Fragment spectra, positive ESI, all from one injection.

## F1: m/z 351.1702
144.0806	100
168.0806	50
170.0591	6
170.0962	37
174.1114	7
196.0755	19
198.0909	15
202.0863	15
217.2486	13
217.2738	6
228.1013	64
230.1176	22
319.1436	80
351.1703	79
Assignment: C21H23N2O3+; most likely C21H22N2O3 as [M+H]+. No structure assigned. (p = 0.81). Elutes at 3.8 min.
Peak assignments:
- 351.1703 precursor
- 319.1436 C20H19N2O2+ (loss of CH4O)
- 230.1176 C14H16NO2+
- 228.1013 C14H14NO2+
- 202.0863 C12H12NO2+
- 198.0909 C13H12NO+
- 196.0755 C13H10NO+
- 170.0962 C12H12N+
- 168.0806 C12H10N+
- 144.0806 C10H10N+
Structure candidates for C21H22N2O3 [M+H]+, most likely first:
- 0.16 CCC12C=CC(=O)N3CCC4(C(=C(C(=O)OC)C1)Nc1ccccc14)C32
- 0.05 COC(=O)C1=C2Nc3ccccc3C23CCN2CC(=O)C=C(C)C(C1)C23
- 0.79 not listed

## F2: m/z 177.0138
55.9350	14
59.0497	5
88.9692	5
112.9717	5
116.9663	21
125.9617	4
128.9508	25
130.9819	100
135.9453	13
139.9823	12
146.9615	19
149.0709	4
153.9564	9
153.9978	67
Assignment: Likely inorganic or metal-containing ion. (p = 0.80). Elutes at 3.8 min.

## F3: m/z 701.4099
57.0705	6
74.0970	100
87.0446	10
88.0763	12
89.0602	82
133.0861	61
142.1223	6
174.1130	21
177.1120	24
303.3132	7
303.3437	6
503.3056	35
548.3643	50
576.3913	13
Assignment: Low-mass fragments fit 174.1130 C8H16NO3+, 142.1223 C8H16NO+, 133.0861 C6H13O3+, 89.0602 C4H9O2+, 74.0970 C4H12N+. Commonly read as 133.0861 (polyethylene glycol unit), 89.0602 (polyethylene glycol unit), though other structures fit. Elutes at 3.8 min.

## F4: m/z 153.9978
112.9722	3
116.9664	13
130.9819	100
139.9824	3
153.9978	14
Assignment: Likely inorganic or metal-containing ion. (p = 0.80). Elutes at 3.8 min.

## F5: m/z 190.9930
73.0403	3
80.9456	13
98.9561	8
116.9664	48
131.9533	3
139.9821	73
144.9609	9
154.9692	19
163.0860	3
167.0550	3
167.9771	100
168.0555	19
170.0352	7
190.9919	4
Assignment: Likely inorganic or metal-containing ion. (p = 0.80). Elutes at 3.9 min.

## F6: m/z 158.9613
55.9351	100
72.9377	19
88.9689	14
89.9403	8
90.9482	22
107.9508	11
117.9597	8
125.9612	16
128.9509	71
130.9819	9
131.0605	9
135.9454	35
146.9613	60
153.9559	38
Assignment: Likely inorganic or metal-containing ion. (p = 0.80). Elutes at 3.9 min.

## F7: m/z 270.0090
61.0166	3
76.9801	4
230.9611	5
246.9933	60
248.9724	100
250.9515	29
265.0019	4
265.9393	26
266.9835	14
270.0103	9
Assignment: Likely inorganic or metal-containing ion. (p = 0.80). Elutes at 3.9 min.

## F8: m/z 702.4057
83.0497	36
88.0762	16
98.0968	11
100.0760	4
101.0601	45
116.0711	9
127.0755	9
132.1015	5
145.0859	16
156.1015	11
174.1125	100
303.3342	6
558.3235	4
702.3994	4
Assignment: Likely Turimycin, COC1C(O)CC(=O)OC(C)CC=CC=CC(O)C(C)CC(CC=O)C1OC1OC(C)C(OC2CC(C)(O)C(O)C(C)O2)C(N(C)C)C1O (C35H59NO13, [M+H]+). Class: Organooxygen compounds. (p = 0.78). Elutes at 3.9 min.
Peak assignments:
- 702.3994 precursor
- 174.1125 C8H16NO3+
- 156.1015 C8H14NO2+
- 145.0859 C7H13O3+
- 132.1015 C6H14NO2+
- 127.0755 C7H11O2+
- 116.0711 C5H10NO2+
- 101.0601 C5H9O2+
- 98.0968 C6H12N+
- 88.0762 C4H10NO+
- 83.0497 C5H7O+
Structure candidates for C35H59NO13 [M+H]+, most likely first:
- 0.78 Turimycin, COC1C(O)CC(=O)OC(C)CC=CC=CC(O)C(C)CC(CC=O)C1OC1OC(C)C(OC2CC(C)(O)C(O)C(C)O2)C(N(C)C)C1O
- 0.22 not listed

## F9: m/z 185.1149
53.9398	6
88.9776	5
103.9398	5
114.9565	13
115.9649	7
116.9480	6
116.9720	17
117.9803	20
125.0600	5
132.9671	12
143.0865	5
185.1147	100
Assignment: Likely inorganic or metal-containing ion. (p = 0.80). Elutes at 4.0 min.

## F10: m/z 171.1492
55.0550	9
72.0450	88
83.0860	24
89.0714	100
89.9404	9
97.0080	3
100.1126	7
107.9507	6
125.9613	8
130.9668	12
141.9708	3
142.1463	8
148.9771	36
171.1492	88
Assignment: C9H19N2O+; most likely C9H18N2O as [M+H]+. No structure assigned. (p = 0.87). Elutes at 4.0 min.
Peak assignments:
- 171.1492 precursor
- 100.1126 C6H14N+ (loss of C3H5NO)
- 89.0714 C3H9N2O+ (loss of C6H10)
- 83.0860 C6H11+ (loss of C3H8N2O)
- 72.0450 C3H6NO+ (loss of C6H13N)
- 55.0550 C4H7+
Structure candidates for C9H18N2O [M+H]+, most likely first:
- 0.49 3-Cyclohexyl-1,1-dimethylurea, CN(C)C(=O)NC1CCCCC1
- 0.51 not listed

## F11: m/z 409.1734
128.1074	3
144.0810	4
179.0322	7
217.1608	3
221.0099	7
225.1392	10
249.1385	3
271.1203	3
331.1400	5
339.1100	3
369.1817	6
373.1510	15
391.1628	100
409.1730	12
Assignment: Best ion formula, uncertain: C21H26N2NaO5+. (p = 0.72). Elutes at 4.0 min.
Peak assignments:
- 409.1730 precursor
- 391.1628 C21H24N2NaO4+ (loss of H2O)
- 369.1817 C21H25N2O4+ (loss of HNaO)
- 225.1392 C15H17N2+
- 179.0322 C7H8NaO4+

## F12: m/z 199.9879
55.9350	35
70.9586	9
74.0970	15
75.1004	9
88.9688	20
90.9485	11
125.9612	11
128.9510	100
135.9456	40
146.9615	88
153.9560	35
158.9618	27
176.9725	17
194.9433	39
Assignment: Likely inorganic or metal-containing ion. (p = 0.80). Elutes at 4.1 min.

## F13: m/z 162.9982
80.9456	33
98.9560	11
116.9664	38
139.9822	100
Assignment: Likely inorganic or metal-containing ion. (p = 0.80). Elutes at 4.1 min.

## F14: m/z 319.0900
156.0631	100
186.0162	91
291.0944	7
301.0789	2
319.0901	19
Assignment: [M+Na]+ of C13H16N2O6; best candidate, uncertain: COC(=O)C(NC(=O)c1cccc(NC=O)c1O)C(C)O. Class: Benzene and substituted derivatives. (p = 0.59). Elutes at 4.2 min.
Peak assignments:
- 319.0901 precursor
- 186.0162 C8H5NNaO3+
- 156.0631 C5H11NNaO3+
Structure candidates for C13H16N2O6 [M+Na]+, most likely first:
- 0.59 COC(=O)C(NC(=O)c1cccc(NC=O)c1O)C(C)O
- 0.41 not listed

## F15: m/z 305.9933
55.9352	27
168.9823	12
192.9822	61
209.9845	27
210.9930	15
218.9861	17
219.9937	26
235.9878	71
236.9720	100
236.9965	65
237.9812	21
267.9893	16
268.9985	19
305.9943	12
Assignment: Likely inorganic or metal-containing ion. (p = 0.80). Elutes at 4.2 min.

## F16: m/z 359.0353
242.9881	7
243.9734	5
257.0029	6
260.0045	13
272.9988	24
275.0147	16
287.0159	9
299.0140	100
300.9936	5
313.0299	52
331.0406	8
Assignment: Losses from the precursor: CH2O2 to 313.0299, C2H4O2 to 299.0140. Elutes at 4.2 min.

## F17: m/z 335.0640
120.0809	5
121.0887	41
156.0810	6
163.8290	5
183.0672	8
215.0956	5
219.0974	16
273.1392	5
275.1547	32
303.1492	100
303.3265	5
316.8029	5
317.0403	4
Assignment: Ion formula C13H16KN2O6+; adduct and structure open. This ion alone may not settle the call. Elutes at 4.2 min.

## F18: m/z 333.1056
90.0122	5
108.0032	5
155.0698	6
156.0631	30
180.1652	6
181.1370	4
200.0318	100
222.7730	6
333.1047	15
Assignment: Best ion formula, uncertain: C14H18N2NaO6+. A better scan would help confirm this. (p = 0.90). Elutes at 4.2 min.
Peak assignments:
- 333.1047 precursor
- 200.0318 C9H7NNaO3+
- 156.0631 C5H11NNaO3+
- 155.0698 C8H11O3+

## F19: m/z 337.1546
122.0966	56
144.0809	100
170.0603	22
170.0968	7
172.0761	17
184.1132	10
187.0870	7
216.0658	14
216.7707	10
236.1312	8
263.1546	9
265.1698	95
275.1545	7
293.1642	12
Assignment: C20H21N2O3+; most likely C20H20N2O3 as [M+H]+. No structure assigned. (p = 0.73). Elutes at 4.2 min.
Peak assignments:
- 293.1642 C19H21N2O+ (loss of CO2)
- 275.1545 C19H19N2+ (loss of CH2O3)
- 265.1698 C18H21N2+ (loss of C2O3)
- 263.1546 C18H19N2+ (loss of C2H2O3)
- 216.0658 C12H10NO3+
- 187.0870 C11H11N2O+
- 184.1132 C13H14N+
- 172.0761 C11H10NO+
- 170.0968 C12H12N+
- 170.0603 C11H8NO+
- 144.0809 C10H10N+
- 122.0966 C8H12N+

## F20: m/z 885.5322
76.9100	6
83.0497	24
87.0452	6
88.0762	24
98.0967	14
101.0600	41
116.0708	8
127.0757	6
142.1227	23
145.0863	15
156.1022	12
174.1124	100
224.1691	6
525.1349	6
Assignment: [M+H]+ of C45H76N2O15; best candidate, uncertain: spiramycin II, COC1C(OC(C)=O)CC(=O)OC(C)CC=CC=CC(OC2CCC(N(C)C)C(C)O2)C(C)CC(CC=O)C1OC1OC(C)C(OC2CC(C)(O)C(O)C(C)O2)C(N(C)C)C1O. Class: Organooxygen compounds. (p = 0.50). Elutes at 4.2 min.
Peak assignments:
- 174.1124 C8H16NO3+
- 156.1022 C8H14NO2+
- 145.0863 C7H13O3+
- 142.1227 C8H16NO+
- 127.0757 C7H11O2+
- 116.0708 C5H10NO2+
- 101.0600 C5H9O2+
- 98.0967 C6H12N+
- 88.0762 C4H10NO+
- 83.0497 C5H7O+
Structure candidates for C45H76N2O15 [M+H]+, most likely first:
- 0.50 spiramycin II, COC1C(OC(C)=O)CC(=O)OC(C)CC=CC=CC(OC2CCC(N(C)C)C(C)O2)C(C)CC(CC=O)C1OC1OC(C)C(OC2CC(C)(O)C(O)C(C)O2)C(N(C)C)C1O
- 0.08 COC1C(O)CC(=O)OC(C)CC=CC=CC(OC2CCC(N(C)C)C(C)O2)C(C)CC(CC=O)C1OC1OC(C)C(OC2CC(C)(O)C(O)C(C)O2)C(N(C)C)C1OC(C)=O
- 0.42 not listed

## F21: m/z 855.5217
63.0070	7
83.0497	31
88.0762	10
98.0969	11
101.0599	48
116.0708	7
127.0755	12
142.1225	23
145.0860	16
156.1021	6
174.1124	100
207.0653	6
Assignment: [M+H]+ of C44H74N2O14; a weak lead is C=COC1C(O)CC(=O)OC(C)CC=CC=CC(OC2CCC(N(C)C)C(C)O2)C(C)CC(CC=O)C1OC1OC(C)C(OC2CC(C)(O)C(O)C(C)O2)C(N(C)C)C1O or something close to it. Class: Organooxygen compounds. (p = 0.53). Elutes at 4.3 min.
Peak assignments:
- 207.0653 C11H11O4+
- 174.1124 C8H16NO3+
- 156.1021 C8H14NO2+
- 145.0860 C7H13O3+
- 142.1225 C8H16NO+
- 127.0755 C7H11O2+
- 116.0708 C5H10NO2+
- 101.0599 C5H9O2+
- 98.0969 C6H12N+
- 88.0762 C4H10NO+
- 83.0497 C5H7O+
- 63.0070 CH3O3+
Structure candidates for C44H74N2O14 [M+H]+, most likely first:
- 0.35 C=COC1C(O)CC(=O)OC(C)CC=CC=CC(OC2CCC(N(C)C)C(C)O2)C(C)CC(CC=O)C1OC1OC(C)C(OC2CC(C)(O)C(O)C(C)O2)C(N(C)C)C1O
- 0.29 17-Methylenespiramycin, C=C(C=O)C1CC(C)C(OC2CCC(N(C)C)C(C)O2)C=CC=CCC(C)OC(=O)CC(O)C(OC)C1OC1OC(C)C(OC2CC(C)(O)C(O)C(C)O2)C(N(C)C)C1O
- 0.03 CC(=O)OC1CC(=O)OC(C)CC=CC=CC(OC2CCC(N(C)C)C(C)O2)C(C)CC(CC=O)C(OC2OC(C)C(OC3CC(C)(O)C(O)C(C)O3)C(N(C)C)C2O)C1
- 0.33 not listed

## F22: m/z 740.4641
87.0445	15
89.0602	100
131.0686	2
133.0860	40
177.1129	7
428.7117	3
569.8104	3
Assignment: Likely HO-PEG16-OH, OCCOCCOCCOCCOCCOCCOCCOCCOCCOCCOCCOCCOCCOCCOCCOCCO (C32H66O17, [M+NH4]+). Class: Organooxygen compounds. (p = 0.84). Elutes at 4.3 min.
Peak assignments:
- 177.1129 C8H17O4+
- 133.0860 C6H13O3+
- 89.0602 C4H9O2+
- 87.0445 C4H7O2+
Structure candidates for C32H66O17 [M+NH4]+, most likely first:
- 0.84 HO-PEG16-OH, OCCOCCOCCOCCOCCOCCOCCOCCOCCOCCOCCOCCOCCOCCOCCOCCO
- 0.16 not listed

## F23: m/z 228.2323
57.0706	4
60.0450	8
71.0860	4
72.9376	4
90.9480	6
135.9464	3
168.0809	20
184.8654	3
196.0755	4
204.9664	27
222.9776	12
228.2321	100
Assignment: Best ion formula, uncertain: C14H30NO+. Elutes at 4.3 min.

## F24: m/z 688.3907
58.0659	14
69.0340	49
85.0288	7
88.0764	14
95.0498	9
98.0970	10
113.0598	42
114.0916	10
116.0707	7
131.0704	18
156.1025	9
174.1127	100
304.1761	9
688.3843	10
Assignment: C34H58NO13+; most likely C34H57NO13 as [M+H]+. No structure assigned. Class: Organooxygen compounds. (p = 0.74). Elutes at 4.4 min.
Peak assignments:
- 688.3843 precursor
- 304.1761 C14H26NO6+
- 174.1127 C8H16NO3+
- 156.1025 C8H14NO2+
- 131.0704 C6H11O3+
- 116.0707 C5H10NO2+
- 114.0916 C6H12NO+
- 113.0598 C6H9O2+
- 98.0970 C6H12N+
- 95.0498 C6H7O+
- 88.0764 C4H10NO+
- 85.0288 C4H5O2+
- 69.0340 C4H5O+
- 58.0659 C3H8N+

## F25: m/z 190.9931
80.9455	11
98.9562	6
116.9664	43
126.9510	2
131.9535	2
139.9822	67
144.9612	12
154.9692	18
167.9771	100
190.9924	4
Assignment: Likely inorganic or metal-containing ion. (p = 0.80). Elutes at 4.4 min.

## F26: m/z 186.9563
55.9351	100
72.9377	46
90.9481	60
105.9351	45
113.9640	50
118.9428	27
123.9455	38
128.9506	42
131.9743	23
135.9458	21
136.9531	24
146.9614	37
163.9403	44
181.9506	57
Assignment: Likely inorganic or metal-containing ion. (p = 0.80). Elutes at 4.4 min.

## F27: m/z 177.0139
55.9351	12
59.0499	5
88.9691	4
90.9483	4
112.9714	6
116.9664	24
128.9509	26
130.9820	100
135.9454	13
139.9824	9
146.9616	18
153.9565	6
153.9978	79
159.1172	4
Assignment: Likely inorganic or metal-containing ion. (p = 0.80). Elutes at 4.4 min.

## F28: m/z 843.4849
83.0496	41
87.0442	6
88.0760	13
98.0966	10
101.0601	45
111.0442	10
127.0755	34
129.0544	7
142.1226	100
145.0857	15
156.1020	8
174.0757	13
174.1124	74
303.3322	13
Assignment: C42H71N2O15+; most likely C42H70N2O15 as [M+H]+. No structure assigned. (p = 0.73). Elutes at 4.4 min.
Peak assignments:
- 174.1124 C8H16NO3+
- 174.0757 C7H12NO4+
- 156.1020 C8H14NO2+
- 145.0857 C7H13O3+
- 142.1226 C8H16NO+
- 129.0544 C6H9O3+
- 127.0755 C7H11O2+
- 111.0442 C6H7O2+
- 101.0601 C5H9O2+
- 98.0966 C6H12N+
- 88.0760 C4H10NO+
- 87.0442 C4H7O2+
- 83.0496 C5H7O+

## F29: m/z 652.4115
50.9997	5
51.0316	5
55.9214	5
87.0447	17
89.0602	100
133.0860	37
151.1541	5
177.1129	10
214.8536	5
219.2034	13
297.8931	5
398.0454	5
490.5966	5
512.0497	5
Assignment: [M+NH4]+ of C28H58O15; best candidate, uncertain: HO-PEG14-OH, OCCOCCOCCOCCOCCOCCOCCOCCOCCOCCOCCOCCOCCOCCO. This spectrum alone may not be enough to confirm it. (p = 0.56). Elutes at 4.4 min.
Peak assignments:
- 177.1129 C8H17O4+
- 133.0860 C6H13O3+
- 89.0602 C4H9O2+
- 87.0447 C4H7O2+
Structure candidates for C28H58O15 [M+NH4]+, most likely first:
- 0.56 HO-PEG14-OH, OCCOCCOCCOCCOCCOCCOCCOCCOCCOCCOCCOCCOCCOCCO
- 0.44 not listed

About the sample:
Acquired on: Q Exactive HF
Preparation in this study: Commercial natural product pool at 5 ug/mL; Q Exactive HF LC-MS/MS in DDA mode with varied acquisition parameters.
Method: DDA, Top 10
Material: commercial natural products pool
Dose: 5 ug/mL
Study: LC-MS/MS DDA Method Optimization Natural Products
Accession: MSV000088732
